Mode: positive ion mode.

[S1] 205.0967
115.054	0.354 = C9H7+
117.059	0.252
118.065	1.000 = C8H8N+
130.065	0.266 = C9H8N+
132.080	0.302 = C9H10N+
142.064	0.236
143.072	0.427 = C10H9N+•
144.081	0.360 = C10H10N+
146.060	0.625 = C9H8NO+
170.058	0.157
C11H13N2O2+; most likely C11H12N2O2 as [M+H]+. No structure assigned. A better scan would help confirm this. Confidence 0.92. Eluted at 176 s.
Chance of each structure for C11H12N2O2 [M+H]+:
30% Tryptophan, NC(Cc1c[nH]c2ccccc12)C(=O)O
70% not listed

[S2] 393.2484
103.054	0.055 = C8H7+
120.081	1.000
121.084	0.100
129.103	0.126
130.086	0.260 = C6H12NO2+
147.111	0.304
219.148	0.468 = C13H19N2O+
220.152	0.077
246.180	0.212 = C11H24N3O3+
393.247	0.135 = C20H33N4O4+ precursor
Tentatively phenylalanylvalyllysine, CC(C)C(NC(=O)C(N)Cc1ccccc1)C(=O)NC(CCCCN)C(=O)O or a related isomer (C20H32N4O4, [M+H]+). Likely class: Polypeptides. Confidence 0.63. Eluted at 96 s.
Chance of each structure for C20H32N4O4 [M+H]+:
63% phenylalanylvalyllysine, CC(C)C(NC(=O)C(N)Cc1ccccc1)C(=O)NC(CCCCN)C(=O)O
37% not listed

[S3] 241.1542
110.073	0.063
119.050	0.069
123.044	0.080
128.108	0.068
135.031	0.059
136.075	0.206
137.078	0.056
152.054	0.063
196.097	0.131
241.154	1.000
Best ion formula, uncertain: C12H21N2O3+. Eluted at 58 s.

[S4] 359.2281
84.046	0.106
86.098	0.216
101.073	0.081
130.050	1.000 = C5H8NO3+
131.053	0.091
147.076	0.897 = C5H11N2O3+
148.079	0.068
185.165	0.366 = C10H21N2O+
243.132	0.109
260.159	0.216 = C11H22N3O4+
Tentatively Val-Ile-Gln, CCC(C)C(NC(=O)C(N)C(C)C)C(=O)NC(CCC(N)=O)C(=O)O or a related isomer (C16H30N4O5, [M+H]+). Likely class: Polypeptides. Confidence 0.50. Eluted at 110 s.
Chance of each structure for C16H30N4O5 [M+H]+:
30% Val-Leu-Gln, CC(C)CC(NC(=O)C(N)C(C)C)C(=O)NC(CCC(N)=O)C(=O)O
11% Val-Ile-Gln, CCC(C)C(NC(=O)C(N)C(C)C)C(=O)NC(CCC(N)=O)C(=O)O
59% not listed

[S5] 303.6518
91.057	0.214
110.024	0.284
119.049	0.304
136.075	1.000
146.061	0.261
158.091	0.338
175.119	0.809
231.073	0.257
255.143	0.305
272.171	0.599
No formula scored well. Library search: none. Eluted at 139 s.

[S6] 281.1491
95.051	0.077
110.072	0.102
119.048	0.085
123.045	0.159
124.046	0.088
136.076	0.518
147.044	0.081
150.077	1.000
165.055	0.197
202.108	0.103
C14H21N2O4+; most likely C14H20N2O4 as [M+H]+. No structure assigned. Eluted at 115 s.

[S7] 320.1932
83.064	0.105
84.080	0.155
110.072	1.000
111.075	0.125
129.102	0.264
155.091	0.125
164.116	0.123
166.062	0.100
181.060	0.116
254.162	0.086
By mass alone: 84.080 C5H10N+. Often a marker: 84.080 (lysine or pipecolate immonium); isomers are possible. No formula scored well. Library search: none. Eluted at 99 s.

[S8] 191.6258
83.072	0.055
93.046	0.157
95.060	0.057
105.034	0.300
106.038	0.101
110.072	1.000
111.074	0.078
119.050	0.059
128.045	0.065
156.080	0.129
No formula scored well. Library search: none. Eluted at 131 s.

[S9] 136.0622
92.025	0.492 = C4H2N3+
92.053	0.086
94.044	0.086
107.052	0.039
109.053	0.127
110.093	0.056
119.035	1.000 = C5H3N4+
120.038	0.088
128.075	0.037
136.061	0.287 = C5H6N5+ precursor
The ion is C5H6N5+. Likely class: Imidazopyrimidines. A better scan would help confirm this. Confidence 0.93. Eluted at 51 s.

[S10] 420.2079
106.050	0.225 = C3H8NO3+
145.062	0.132 = C8H7N3+•
163.071	0.089 = C5H11N2O4+
173.128	1.000 = C8H17N2O2+
173.165	0.105 = C9H21N2O+
174.128	0.136
201.124	0.207 = C9H17N2O3+
202.080	0.204
220.095	0.152
258.147	0.083
Best ion formula, uncertain: C16H30N5O8+. Confidence 0.53. Eluted at 86 s.

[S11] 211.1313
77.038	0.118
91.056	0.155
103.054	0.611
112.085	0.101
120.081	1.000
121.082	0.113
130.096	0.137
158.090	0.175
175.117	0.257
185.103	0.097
By mass alone: 77.038 C6H5+. No formula scored well. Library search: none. Eluted at 126 s.

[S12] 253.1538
98.060	0.150 = C5H8NO+
123.044	1.000 = C7H7O2+
124.045	0.064
125.069	0.095
137.057	0.066
165.056	0.197 = C9H9O3+
167.116	0.085
195.112	0.375 = C10H15N2O2+
236.128	0.306 = C13H18NO3+
237.128	0.076
Best ion formula, uncertain: C13H21N2O3+. Confidence 0.80. Eluted at 78 s.
Chance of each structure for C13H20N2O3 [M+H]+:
11% N-(4-aminobutyl)-3-(3,4-dihydroxyphenyl)propanimidic acid, NCCCCNC(=O)CCc1ccc(O)c(O)c1
89% not listed

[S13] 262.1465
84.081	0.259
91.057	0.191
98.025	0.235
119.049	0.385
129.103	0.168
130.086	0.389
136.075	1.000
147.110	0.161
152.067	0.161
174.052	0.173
By mass alone: 84.081 C5H10N+. Often a marker: 84.081 (lysine or pipecolate immonium); isomers are possible. Tentative formulas, best first: C12H24NO3S+ (52% of fragment height). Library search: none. Eluted at 83 s.

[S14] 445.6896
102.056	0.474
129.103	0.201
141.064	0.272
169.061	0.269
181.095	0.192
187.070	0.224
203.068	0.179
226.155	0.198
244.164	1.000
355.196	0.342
No formula scored well. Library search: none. Eluted at 100 s.

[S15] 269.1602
102.057	0.067
110.071	1.000 = C5H8N3+
110.104	0.077
120.080	0.064
121.064	0.068
122.069	0.075
156.076	0.399
156.112	0.074 = C7H14N3O+
161.072	0.069
178.132	0.144
C12H21N4O3+; most likely C12H20N4O3 as [M+H]+. No structure assigned. Likely class: Carboxylic acids and derivatives. Confidence 0.85. Eluted at 134 s.

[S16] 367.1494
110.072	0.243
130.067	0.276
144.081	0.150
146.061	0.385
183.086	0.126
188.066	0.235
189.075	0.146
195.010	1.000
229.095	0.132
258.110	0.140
Best ion formula, uncertain: C17H23N2O7+. A better scan would help confirm this. Eluted at 200 s.

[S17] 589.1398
97.030	0.662
112.051	0.423 = C4H6N3O+
152.057	1.000 = C5H6N5O+
153.057	0.110
181.049	0.105
213.012	0.130
226.082	0.149
309.037	0.253
327.045	0.150
478.099	0.417
Tentatively Nc1ccn(C2OC(COP(=O)(O)OC3C(CO)OC(n4cnc5c(=O)[nH]c(N)nc54)C3O)C(O)C2O)c(=O)n1 or a related isomer (C19H25N8O12P, [M+H]+). Confidence 0.52. Eluted at 105 s.
Chance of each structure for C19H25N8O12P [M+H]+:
14% Nc1ccn(C2OC(COP(=O)(O)OC3C(CO)OC(n4cnc5c(=O)[nH]c(N)nc54)C3O)C(O)C2O)c(=O)n1
12% N=c1ccn(C2OC(CO)C(O)C2OP(=O)(O)OCC2OC(n3cnc4c(O)nc(=N)[nH]c43)C(O)C2O)c(O)n1
6% Nc1ccn(C2OC(CO)C(OP(=O)(O)OCC3OC(n4cnc5c(=O)[nH]c(N)nc54)C(O)C3O)C2O)c(=O)n1
68% not listed

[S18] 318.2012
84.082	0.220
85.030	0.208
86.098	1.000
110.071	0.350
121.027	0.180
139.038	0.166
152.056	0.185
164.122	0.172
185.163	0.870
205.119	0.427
No formula scored well. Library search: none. Eluted at 94 s.

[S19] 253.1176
91.059	0.105
103.053	0.191
117.073	0.088
119.045	0.116 = C3H7N2O3+
120.081	1.000
121.086	0.120
131.047	0.119
166.083	0.176
167.086	0.078
207.122	0.078
C12H17N2O4+; most likely C12H16N2O4 as [M+H]+. No structure assigned. Likely class: Carboxylic acids and derivatives. Confidence 0.84. Eluted at 124 s.

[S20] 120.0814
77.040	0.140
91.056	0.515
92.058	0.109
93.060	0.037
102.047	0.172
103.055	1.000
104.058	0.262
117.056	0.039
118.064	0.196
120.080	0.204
Best ion formula, uncertain: C8H10N+. A better scan would help confirm this. Eluted at 60 s.

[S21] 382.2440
86.098	0.103
110.072	0.600 = C5H8N3+
111.073	0.052
156.077	1.000 = C6H10N3O2+
157.079	0.056
166.061	0.054 = C7H8N3O2+
199.179	0.081
223.155	0.063 = C11H19N4O+
251.148	0.072
269.159	0.221
Tentatively CCC(C)C(NC(=O)C(N)CC(C)C)C(=O)NC(Cc1cnc[nH]1)C(=O)O or a related isomer (C18H31N5O4, [M+H]+). Likely class: Polypeptides. Confidence 0.52. Eluted at 134 s.

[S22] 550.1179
84.046	0.034
97.030	0.120
110.080	0.041
112.051	1.000 = C4H6N3O+
113.053	0.101
115.104	0.039
134.022	0.045
152.054	0.038
163.039	0.044 = C9H7O3+
227.066	0.099 = C9H11N2O5+
Tentatively Nc1ccn(C2OC(COP(=O)(O)OC3C(O)C(CO)OC3n3ccc(=O)[nH]c3=O)C(O)C2O)c(=O)n1 or a related isomer (C18H24N5O13P, [M+H]+). Likely class: Pyrimidine nucleotides. Confidence 0.51. Eluted at 107 s.
Chance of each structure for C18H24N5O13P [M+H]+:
30% Nc1ccn(C2OC(CO)C(OP(=O)(O)OCC3OC(n4ccc(=O)[nH]c4=O)C(O)C3O)C2O)c(=O)n1
29% Nc1ccn(C2OC(COP(=O)(O)OC3C(CO)OC(n4ccc(=O)[nH]c4=O)C3O)C(O)C2O)c(=O)n1
5% Nc1ccn(C2OC(COP(=O)(O)OC3C(O)C(CO)OC3n3ccc(=O)[nH]c3=O)C(O)C2O)c(=O)n1
36% not listed

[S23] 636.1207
81.035	0.074
116.060	0.109
127.053	0.096 = C3H12O3P+
136.062	1.000 = C5H6N5+
137.063	0.137
161.057	0.132 = C6H5N6+
262.020	0.081
305.052	0.115
485.958	0.078
603.848	0.087
C20H28N7O13P2+; most likely C20H27N7O13P2 as [M+H]+. No structure assigned. Likely class: Pyrimidine nucleotides. Confidence 0.74. Eluted at 203 s.
Chance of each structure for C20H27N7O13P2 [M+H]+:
39% Cc1cn(C2CC(O)C(COP(=O)(O)OC3CC(n4cnc5c(N)ncnc54)OC3COP(=O)(O)O)O2)c(=O)[nH]c1=O
5% Cc1cn(C2CC(OP(=O)(O)OCC3OC(n4cnc5c(N)ncnc54)CC3O)C(COP(=O)(O)O)O2)c(=O)[nH]c1=O
3% Cc1cn(C2CC(OP(=O)(O)O)C(COP(=O)(O)OC3CC(n4cnc5c(N)ncnc54)OC3CO)O2)c(=O)[nH]c1=O
3% Cc1cn(C2CCC(C(OP(=O)(O)O)C3C(O)C(COP(=O)(O)O)OC3n3cnc4c(N)ncnc43)O2)c(=O)[nH]c1=O
50% not listed

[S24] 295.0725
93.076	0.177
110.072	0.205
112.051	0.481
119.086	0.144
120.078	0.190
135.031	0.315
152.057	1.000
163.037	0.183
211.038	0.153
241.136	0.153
No formula scored well. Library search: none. Eluted at 108 s.

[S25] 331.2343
84.083	0.366
86.098	0.154
129.103	1.000
130.050	0.064 = C5H8NO3+
130.105	0.071
147.112	0.105 = C6H15N2O2+
159.092	0.050 = C10H11N2+
201.123	0.387 = C9H17N2O3+
218.149	0.454 = C9H20N3O3+
219.151	0.065
Tentatively Lys-Leu-Ala, CC(C)CC(NC(=O)C(N)CCCCN)C(=O)NC(C)C(=O)O or a related isomer (C15H30N4O4, [M+H]+). Confidence 0.51. Eluted at 50 s.

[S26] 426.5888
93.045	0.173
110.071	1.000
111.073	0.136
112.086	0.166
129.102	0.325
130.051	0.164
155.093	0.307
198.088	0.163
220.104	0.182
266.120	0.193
By mass alone: 93.045 C5H5N2+. No formula scored well. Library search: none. Eluted at 99 s.

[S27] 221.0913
104.051	0.079
130.065	0.772 = C9H8N+
131.068	0.126
132.044	1.000 = C8H6NO+
133.049	0.106
134.060	0.090 = C8H8NO+
157.075	0.291
158.060	0.577 = C10H8NO+
159.065	0.111
175.087	0.084 = C10H11N2O+
[M+H]+ of C11H12N2O3; best candidate, uncertain: Oxindolylalanine, NC(CC1C(=O)Nc2ccccc21)C(=O)O. Confidence 0.53. Eluted at 84 s.
Chance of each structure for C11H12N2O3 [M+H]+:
53% Oxindolylalanine, NC(CC1C(=O)Nc2ccccc21)C(=O)O
3% 2-amino-3-(3-hydroxyindol-3-yl)propanoic acid, NC(CC1(O)C=Nc2ccccc21)C(=O)O
3% NC1CC2(O)C(O)c3ccccc3N2C1=O (in silico)
41% not listed

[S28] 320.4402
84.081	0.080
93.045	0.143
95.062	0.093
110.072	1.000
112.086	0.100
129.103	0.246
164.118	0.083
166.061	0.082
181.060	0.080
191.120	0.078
By mass alone: 84.081 C5H10N+. No formula scored well. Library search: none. Eluted at 215 s.

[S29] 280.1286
91.055	0.704 = C7H7+
120.080	0.451
130.064	0.244
144.080	0.200 = C10H10N+
172.075	0.596 = C11H10NO+
175.086	0.662 = C10H11N2O+
182.059	0.389 = C12H8NO+
193.011	0.224
200.069	1.000
201.072	0.232
Tentatively asparaginyl-phenylalanine, NC(=O)CC(N)C(=O)NC(Cc1ccccc1)C(=O)O or a related isomer (C13H17N3O4, [M+H]+). Likely class: Carboxylic acids and derivatives. Confidence 0.51. Eluted at 129 s.
Chance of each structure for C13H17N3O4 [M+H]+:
51% asparaginyl-phenylalanine, NC(=O)CC(N)C(=O)NC(Cc1ccccc1)C(=O)O
49% not listed

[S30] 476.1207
112.085	0.036
117.035	0.034
135.044	0.038
139.039	0.083 = C7H7O3+
145.027	0.077 = C9H5O2+
163.039	1.000 = C9H7O3+
164.043	0.101
251.113	0.063 = C10H19O7+
269.124	0.097 = C10H21O8+
474.266	0.116
Best ion formula, uncertain: C19H26NO11S+. Confidence 0.57. Eluted at 89 s.

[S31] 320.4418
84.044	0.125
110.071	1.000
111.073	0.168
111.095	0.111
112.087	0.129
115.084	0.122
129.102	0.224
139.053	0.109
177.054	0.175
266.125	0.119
By mass alone: 112.087 C5H10N3+, 110.071 C5H8N3+, 84.044 C4H6NO+. Often a marker: 110.071 (histidine immonium); isomers are possible. No formula scored well. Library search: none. Eluted at 211 s.

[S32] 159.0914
89.043	0.228
91.058	0.228
103.058	0.176
115.054	0.835 = C9H7+
116.054	0.415
117.057	1.000 = C8H7N+•
130.065	0.912 = C9H8N+
132.080	0.385 = C9H10N+
140.047	0.157
142.065	0.295 = C10H8N+
Best ion formula, uncertain: C10H11N2+. May be an in-source fragment. Confidence 0.87. Eluted at 149 s.

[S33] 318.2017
83.061	0.149 = C4H7N2+
86.097	0.522 = C5H12N+
109.063	0.134 = C5H7N3+•
110.072	1.000 = C5H8N3+
111.071	0.121
112.084	0.180
129.102	0.178
130.049	0.134
166.063	0.158
185.164	0.335 = C10H21N2O+
Best ion formula, uncertain: C14H28N3O5+. This spectrum alone may not be enough to confirm it. Confidence 0.56. Eluted at 96 s.

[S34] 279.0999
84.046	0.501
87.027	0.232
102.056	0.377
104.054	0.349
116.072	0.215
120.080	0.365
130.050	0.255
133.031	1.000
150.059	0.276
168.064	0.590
[M+H]+ of C10H18N2O5S; best candidate, uncertain: gamma-Glutamylmethionine, CSCCC(NC(=O)CCC(N)C(=O)O)C(=O)O. Eluted at 65 s.

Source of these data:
Species: Solanum tuberosum
Mass spectrometer: maXis Impact
Preparation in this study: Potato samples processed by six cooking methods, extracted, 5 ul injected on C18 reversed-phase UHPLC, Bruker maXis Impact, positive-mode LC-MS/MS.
Treatment: Baked
Strain: All Red
Method: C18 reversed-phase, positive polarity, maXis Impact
Flesh color: Red
Material: potato tuber
Dataset: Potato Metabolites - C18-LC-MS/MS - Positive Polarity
Tags: Potato metabolites
MassIVE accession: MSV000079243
